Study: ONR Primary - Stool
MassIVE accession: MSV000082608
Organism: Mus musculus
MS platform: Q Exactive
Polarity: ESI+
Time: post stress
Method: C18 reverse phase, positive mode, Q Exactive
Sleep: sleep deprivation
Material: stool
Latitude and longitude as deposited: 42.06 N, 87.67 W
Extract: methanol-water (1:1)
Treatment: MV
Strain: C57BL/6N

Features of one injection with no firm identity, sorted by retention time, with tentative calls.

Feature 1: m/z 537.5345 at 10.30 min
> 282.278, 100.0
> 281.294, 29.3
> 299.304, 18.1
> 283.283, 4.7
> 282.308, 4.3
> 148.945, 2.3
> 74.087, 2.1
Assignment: Tentatively N-[2-(hexadecanoylamino)ethyl]hexadecanamide, CCCCCCCCCCCCCCCC(=O)NCCNC(=O)CCCCCCCCCCCCCCC or a related isomer (C34H68N2O2, [M+H]+). Class: Fatty Acyls.
Annotated peaks: 282.278 = C18H36NO+
Ranked candidates for C34H68N2O2 [M+H]+: N-[2-(hexadecanoylamino)ethyl]hexadecanamide, CCCCCCCCCCCCCCCC(=O)NCCNC(=O)CCCCCCCCCCCCCCC (68%) | none of these (32%)

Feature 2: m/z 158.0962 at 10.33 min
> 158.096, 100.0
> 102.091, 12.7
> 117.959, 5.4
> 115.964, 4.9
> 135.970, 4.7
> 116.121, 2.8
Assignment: Likely inorganic or metal-containing ion. This scan alone may not settle the call.

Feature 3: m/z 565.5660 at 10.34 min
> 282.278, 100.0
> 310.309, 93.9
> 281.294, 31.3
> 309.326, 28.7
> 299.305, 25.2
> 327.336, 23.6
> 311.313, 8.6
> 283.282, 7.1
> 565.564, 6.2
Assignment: [M+H]+ of C36H72N2O2; probably N-[2-(hexadecanoylamino)ethyl]octadecanamide, CCCCCCCCCCCCCCCCCC(=O)NCCNC(=O)CCCCCCCCCCCCCCC or a near isomer. Class: Fatty Acyls.
Annotated peaks: 281.294 = C18H37N2+ | 282.278 = C18H36NO+ | 299.305 = C18H39N2O+ | 309.326 = C20H41N2+ | 310.309 = C20H40NO+ | 327.336 = C20H43N2O+ | 565.564 = C36H73N2O2+ precursor
Ranked candidates for C36H72N2O2 [M+H]+: N-[2-(hexadecanoylamino)ethyl]octadecanamide, CCCCCCCCCCCCCCCCCC(=O)NCCNC(=O)CCCCCCCCCCCCCCC (73%) | none of these (27%)

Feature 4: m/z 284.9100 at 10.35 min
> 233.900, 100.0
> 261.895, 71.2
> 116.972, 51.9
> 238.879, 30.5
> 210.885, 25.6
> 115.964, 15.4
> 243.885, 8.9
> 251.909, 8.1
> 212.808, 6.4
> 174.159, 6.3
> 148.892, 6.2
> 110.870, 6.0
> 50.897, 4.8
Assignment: Likely inorganic or metal-containing ion.

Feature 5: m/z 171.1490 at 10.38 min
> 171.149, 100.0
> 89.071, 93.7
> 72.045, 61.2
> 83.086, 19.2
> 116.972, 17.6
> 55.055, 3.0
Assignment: C9H19N2O+; most likely C9H18N2O as [M+H]+. No structure assigned.
Annotated peaks: 72.045 = C3H6NO+ | 83.086 = C6H11+ | 89.071 = C3H9N2O+ | 171.149 = C9H19N2O+ precursor
Ranked candidates for C9H18N2O [M+H]+: 3-Cyclohexyl-1,1-dimethylurea, CN(C)C(=O)NC1CCCCC1 (23%) | none of these (77%)

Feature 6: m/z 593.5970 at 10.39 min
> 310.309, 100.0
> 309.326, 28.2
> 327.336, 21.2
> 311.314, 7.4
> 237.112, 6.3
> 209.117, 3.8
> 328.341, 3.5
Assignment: [M+H]+ of C38H76N2O2; probably CCCCCCCCCCCCCCCCCC(=O)NCCNC(=O)CCCCCCCCCCCCCCCCC or a near isomer. Class: Fatty Acyls.
Annotated peaks: 309.326 = C20H41N2+ | 310.309 = C20H40NO+ | 327.336 = C20H43N2O+
Ranked candidates for C38H76N2O2 [M+H]+: CCCCCCCCCCCCCCCCCC(=O)NCCNC(=O)CCCCCCCCCCCCCCCCC (75%) | none of these (25%)

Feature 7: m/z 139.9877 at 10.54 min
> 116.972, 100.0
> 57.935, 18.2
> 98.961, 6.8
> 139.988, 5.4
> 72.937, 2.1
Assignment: Likely inorganic or metal-containing ion.

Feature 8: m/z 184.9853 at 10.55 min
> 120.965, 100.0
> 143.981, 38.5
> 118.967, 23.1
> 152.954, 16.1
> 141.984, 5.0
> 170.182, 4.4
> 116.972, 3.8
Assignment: Likely inorganic or metal-containing ion.

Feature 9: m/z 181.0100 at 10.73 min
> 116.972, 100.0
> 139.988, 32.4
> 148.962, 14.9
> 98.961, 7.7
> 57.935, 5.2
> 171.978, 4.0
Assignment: Likely inorganic or metal-containing ion.

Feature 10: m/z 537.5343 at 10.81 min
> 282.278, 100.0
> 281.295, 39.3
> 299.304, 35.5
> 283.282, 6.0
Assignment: Tentatively N-[2-(hexadecanoylamino)ethyl]hexadecanamide, CCCCCCCCCCCCCCCC(=O)NCCNC(=O)CCCCCCCCCCCCCCC or a related isomer (C34H68N2O2, [M+H]+).
Annotated peaks: 281.295 = C18H37N2+ | 282.278 = C18H36NO+
Ranked candidates for C34H68N2O2 [M+H]+: N-[2-(hexadecanoylamino)ethyl]hexadecanamide, CCCCCCCCCCCCCCCC(=O)NCCNC(=O)CCCCCCCCCCCCCCC (68%) | none of these (32%)

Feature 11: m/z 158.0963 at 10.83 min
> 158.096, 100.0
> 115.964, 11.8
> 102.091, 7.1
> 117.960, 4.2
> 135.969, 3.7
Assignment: Likely inorganic or metal-containing ion. This scan alone may not settle the call.

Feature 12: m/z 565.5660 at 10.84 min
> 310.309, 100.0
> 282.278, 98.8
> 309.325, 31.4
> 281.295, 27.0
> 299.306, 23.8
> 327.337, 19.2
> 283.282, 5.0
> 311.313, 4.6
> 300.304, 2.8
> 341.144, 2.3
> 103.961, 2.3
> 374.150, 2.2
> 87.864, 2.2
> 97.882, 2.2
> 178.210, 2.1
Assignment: [M+H]+ of C36H72N2O2; probably N-[2-(hexadecanoylamino)ethyl]octadecanamide, CCCCCCCCCCCCCCCCCC(=O)NCCNC(=O)CCCCCCCCCCCCCCC or a near isomer.
Annotated peaks: 281.295 = C18H37N2+ | 282.278 = C18H36NO+ | 299.306 = C18H39N2O+ | 309.325 = C20H41N2+ | 310.309 = C20H40NO+ | 327.337 = C20H43N2O+
Ranked candidates for C36H72N2O2 [M+H]+: N-[2-(hexadecanoylamino)ethyl]octadecanamide, CCCCCCCCCCCCCCCCCC(=O)NCCNC(=O)CCCCCCCCCCCCCCC (73%) | none of these (27%)

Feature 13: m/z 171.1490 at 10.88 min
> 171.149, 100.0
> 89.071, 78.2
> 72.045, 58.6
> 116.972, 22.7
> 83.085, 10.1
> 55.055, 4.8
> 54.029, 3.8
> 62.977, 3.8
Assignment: C9H19N2O+; most likely C9H18N2O as [M+H]+. No structure assigned.
Annotated peaks: 55.055 = C4H7+ | 72.045 = C3H6NO+ | 83.085 = C6H11+ | 89.071 = C3H9N2O+ | 171.149 = C9H19N2O+ precursor
Ranked candidates for C9H18N2O [M+H]+: 3-Cyclohexyl-1,1-dimethylurea, CN(C)C(=O)NC1CCCCC1 (23%) | none of these (77%)

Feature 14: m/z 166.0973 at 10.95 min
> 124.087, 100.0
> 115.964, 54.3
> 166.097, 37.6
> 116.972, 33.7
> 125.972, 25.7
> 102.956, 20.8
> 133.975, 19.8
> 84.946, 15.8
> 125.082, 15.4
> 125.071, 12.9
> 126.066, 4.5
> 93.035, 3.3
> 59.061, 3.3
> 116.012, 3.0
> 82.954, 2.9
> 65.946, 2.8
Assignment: C8H12N3O+; most likely C8H11N3O as [M+H]+. No structure assigned. Some main peaks are unassigned, so the spectrum may be mixed.

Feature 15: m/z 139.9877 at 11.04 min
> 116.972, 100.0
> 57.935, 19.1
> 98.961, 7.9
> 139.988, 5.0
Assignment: Likely inorganic or metal-containing ion.
